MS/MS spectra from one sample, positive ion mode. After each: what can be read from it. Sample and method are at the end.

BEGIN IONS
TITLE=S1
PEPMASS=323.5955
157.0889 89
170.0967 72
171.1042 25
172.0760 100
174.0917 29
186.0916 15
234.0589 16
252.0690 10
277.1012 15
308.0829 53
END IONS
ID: Unassigned. RT = 14.0 min

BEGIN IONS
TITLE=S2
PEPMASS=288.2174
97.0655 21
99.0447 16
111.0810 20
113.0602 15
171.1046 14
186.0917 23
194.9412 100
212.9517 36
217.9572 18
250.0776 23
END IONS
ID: Best ion formula, uncertain: C15H30NO4+. Much of the strong signal is not assigned to this ion. RT = 14.0 min

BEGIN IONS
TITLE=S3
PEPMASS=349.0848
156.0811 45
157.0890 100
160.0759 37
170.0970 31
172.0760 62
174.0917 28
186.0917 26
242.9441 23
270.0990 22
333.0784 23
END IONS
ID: Small ions: 156.0811 C11H10N+. Formula candidates: C19H14ClN4O+ (score 0.10, explains 65%). RT = 14.0 min

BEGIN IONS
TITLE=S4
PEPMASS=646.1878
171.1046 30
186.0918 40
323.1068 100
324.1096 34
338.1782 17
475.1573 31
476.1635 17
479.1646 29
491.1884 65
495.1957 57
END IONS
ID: Not annotated. RT = 14.0 min

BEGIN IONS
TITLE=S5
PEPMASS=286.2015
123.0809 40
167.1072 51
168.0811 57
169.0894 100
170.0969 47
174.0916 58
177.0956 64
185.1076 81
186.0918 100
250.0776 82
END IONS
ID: Best ion formula, uncertain: C15H28NO4+. RT = 14.0 min

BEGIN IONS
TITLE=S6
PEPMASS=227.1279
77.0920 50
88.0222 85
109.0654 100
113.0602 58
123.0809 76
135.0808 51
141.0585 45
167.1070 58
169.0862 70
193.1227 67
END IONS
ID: Likely formula C12H18O4 ([M+H]+, ion C12H19O4+). Confidence 0.83. RT = 14.0 min.
Peak formulas, by exact mass: 109.0654 C7H9O+ (C5H10O3 lost); 113.0602 C6H9O2+ (C6H10O2 lost); 123.0809 C8H11O+ (C4H8O3 lost); 135.0808 C9H11O+ (C3H8O3 lost); 167.1070 C10H15O2+ (C2H4O2 lost); 169.0862 C9H13O3+ (C3H6O lost)

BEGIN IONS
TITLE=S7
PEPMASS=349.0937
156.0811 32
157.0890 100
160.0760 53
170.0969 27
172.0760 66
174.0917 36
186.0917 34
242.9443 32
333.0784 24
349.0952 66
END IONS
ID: Small ions: 156.0811 C11H10N+. RT = 14.0 min

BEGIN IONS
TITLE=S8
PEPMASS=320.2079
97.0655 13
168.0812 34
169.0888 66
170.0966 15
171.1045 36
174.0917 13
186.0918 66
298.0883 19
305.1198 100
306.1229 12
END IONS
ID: Best ion formula, uncertain: C15H30NO6+. The call may need more than this one scan. RT = 14.0 min

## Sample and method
Source given for the study: environmental samples
Sample metadata: material: fracking fluid; method: amino acid targeted analysis
Data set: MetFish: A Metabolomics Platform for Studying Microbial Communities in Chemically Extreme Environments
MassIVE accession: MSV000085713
